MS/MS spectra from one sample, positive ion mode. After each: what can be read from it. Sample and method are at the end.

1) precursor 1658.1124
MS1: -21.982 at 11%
86.0968 [478] "C5H12N+"
184.0729 [9999]
804.5516 [1166]
854.5679 [1045]
ID: Tentative composition C94H160N2NaO16P2+. RT = 7.3 min Collision energy 25.

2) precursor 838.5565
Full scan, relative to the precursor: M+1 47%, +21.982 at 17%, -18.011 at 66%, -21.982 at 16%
86.0968 [640] "C5H12N+"
184.0729 [9999] "C5H15NO4P+"
337.2726 [429]
632.3905 [651] "C32H59NO9P+"
ID: Ion C46H81NO10P+, likely [M+H]+ of C46H80NO10P; structure open. RT = 6.3 min Collision energy 25.

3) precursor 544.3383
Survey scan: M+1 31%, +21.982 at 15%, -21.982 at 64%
86.0968 [433] "C5H12N+"
104.1072 [1046] "C5H14NO+"
184.0730 [9999] "C5H15NO4P+"
485.2628 [519]
544.3388 [696] "C28H51NO7P+ (precursor)"
ID: Likely the lipid LPC 20:4 (C28H50NO7P, [M+H]+). RT = 6.9 min Collision energy 25.

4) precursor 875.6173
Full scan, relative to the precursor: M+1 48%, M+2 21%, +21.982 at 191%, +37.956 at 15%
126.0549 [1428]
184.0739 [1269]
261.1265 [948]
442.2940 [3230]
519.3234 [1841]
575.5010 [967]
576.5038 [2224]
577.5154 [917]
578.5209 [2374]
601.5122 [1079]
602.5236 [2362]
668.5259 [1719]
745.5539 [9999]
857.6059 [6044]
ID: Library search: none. No confident formula. RT = 6.9 min Collision energy 25.

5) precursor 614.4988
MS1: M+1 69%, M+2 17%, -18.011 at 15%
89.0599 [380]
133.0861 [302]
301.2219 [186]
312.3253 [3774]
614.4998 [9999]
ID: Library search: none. No confident formula. By mass alone: 133.0861 C6H13O3+, 89.0599 C4H9O2+. RT = 7.1 min Collision energy 25.

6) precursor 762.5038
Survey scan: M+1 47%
79.0546 [1290] "C6H7+"
81.0701 [1365] "C6H9+"
88.1125 [3972] "C5H14N+"
91.0546 [3484] "C7H7+"
93.0702 [2182] "C7H9+"
95.0858 [2060] "C7H11+"
117.0700 [1633] "C9H9+"
119.0857 [1976] "C9H11+"
131.0856 [1759] "C10H11+"
157.1013 [1232] "C12H13+"
184.0731 [4323] "C5H15NO4P+"
313.2728 [8891]
367.2828 [1473]
621.4863 [9999]
ID: Ion formula C43H73NO8P+; adduct and structure open. RT = 6.5 min Collision energy 25.

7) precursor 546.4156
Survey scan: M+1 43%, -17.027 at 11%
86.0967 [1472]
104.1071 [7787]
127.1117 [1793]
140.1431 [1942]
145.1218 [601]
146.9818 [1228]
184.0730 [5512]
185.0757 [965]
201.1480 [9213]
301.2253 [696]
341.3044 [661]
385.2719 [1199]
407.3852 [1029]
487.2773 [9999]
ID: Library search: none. No confident formula. By mass alone: 140.1431 C9H18N+, 104.1071 C5H14NO+, 86.0967 C5H12N+. RT = 5.7 min Collision energy 25.

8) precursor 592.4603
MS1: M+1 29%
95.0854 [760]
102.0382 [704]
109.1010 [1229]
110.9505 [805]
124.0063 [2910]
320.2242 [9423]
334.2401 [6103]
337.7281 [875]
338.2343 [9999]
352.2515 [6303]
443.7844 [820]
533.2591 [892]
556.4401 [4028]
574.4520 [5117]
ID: Ion C32H66NO6S+, likely [M+H]+ of C32H65NO6S; structure open. RT = 5.7 min Collision energy 25.

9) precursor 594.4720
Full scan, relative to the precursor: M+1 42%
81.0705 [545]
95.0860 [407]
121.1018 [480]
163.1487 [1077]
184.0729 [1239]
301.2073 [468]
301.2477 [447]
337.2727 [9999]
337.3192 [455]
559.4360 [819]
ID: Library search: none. No confident formula. By mass alone: 163.1487 C12H19+, 81.0705 C6H9+. RT = 7.2 min Collision energy 25.

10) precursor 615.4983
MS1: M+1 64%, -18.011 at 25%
81.0703 [435] "C6H9+"
83.0859 [291] "C6H11+"
95.0860 [326] "C7H11+"
107.0854 [342] "C8H11+"
109.1013 [364] "C8H13+"
121.1012 [331] "C9H13+"
133.0850 [374]
133.1012 [305] "C10H13+"
261.2203 [337]
337.2720 [326]
523.4451 [575]
541.4598 [326]
597.4882 [982] "C39H65O4+"
615.5008 [9999] "C39H67O5+ (precursor)"
ID: Tentative composition C39H67O5+. RT = 6.8 min Collision energy 25.

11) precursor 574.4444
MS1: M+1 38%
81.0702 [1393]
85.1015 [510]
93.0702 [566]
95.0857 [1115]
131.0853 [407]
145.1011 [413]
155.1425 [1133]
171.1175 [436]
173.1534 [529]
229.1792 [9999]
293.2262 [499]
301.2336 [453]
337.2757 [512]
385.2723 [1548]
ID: Ion formula C35H60NO5+; adduct and structure open. RT = 6.8 min Collision energy 25.

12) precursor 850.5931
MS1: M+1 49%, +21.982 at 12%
86.0967 [452] "C5H12N+"
184.0728 [9999] "C5H15NO4P+"
577.5148 [433]
667.4664 [437]
832.5807 [604]
ID: Ion C48H85NO9P+, likely [M+H]+ of C48H84NO9P; structure open. Class: Glycerophospholipids. RT = 6.6 min Collision energy 25.

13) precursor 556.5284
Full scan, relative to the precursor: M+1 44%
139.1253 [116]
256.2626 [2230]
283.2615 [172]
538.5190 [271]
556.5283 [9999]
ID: Tentative composition C34H70NO4+. A better scan would help confirm this. RT = 6.7 min Collision energy 25.

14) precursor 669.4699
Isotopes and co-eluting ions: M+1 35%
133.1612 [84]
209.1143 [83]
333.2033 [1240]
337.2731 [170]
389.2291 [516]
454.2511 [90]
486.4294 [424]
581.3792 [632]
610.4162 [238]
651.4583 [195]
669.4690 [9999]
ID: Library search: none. Tentative formulas, best first: C36H65N2O9+ 0.14. RT = 5.9 min Collision energy 25.

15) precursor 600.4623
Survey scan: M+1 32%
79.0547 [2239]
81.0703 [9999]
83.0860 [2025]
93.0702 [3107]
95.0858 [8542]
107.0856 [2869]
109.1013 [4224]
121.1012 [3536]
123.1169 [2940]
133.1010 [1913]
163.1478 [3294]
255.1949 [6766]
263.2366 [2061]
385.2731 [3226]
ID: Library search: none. Tentative formulas, best first: C37H62NO5+ 0.67. The first would be C37H58O5 as [M+NH4]+. Under C37H62NO5+: fragment formulas: 385.2731 C25H37O3+, 263.2366 C18H31O+, 255.1949 C15H27O3+, 163.1478 C12H19+, 133.1010 C10H13+, 123.1169 C9H15+, 121.1012 C9H13+, 109.1013 C8H13+, 107.0856 C8H11+, 95.0858 C7H11+, 93.0702 C7H9+, 83.0860 C6H11+, 81.0703 C6H9+, 79.0547 C6H7+. RT = 7.3 min Collision energy 25.

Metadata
Acquired on: Thermo Q Exactive Plus Orbitrap
Sample metadata: method: positive mode, reversed phase C18; run type: pooled QC; material: Liver; chromatography: Reversed phase; ACQUITY UPLC CSH C18 (100 x 2.1mm,1.7um)
Project: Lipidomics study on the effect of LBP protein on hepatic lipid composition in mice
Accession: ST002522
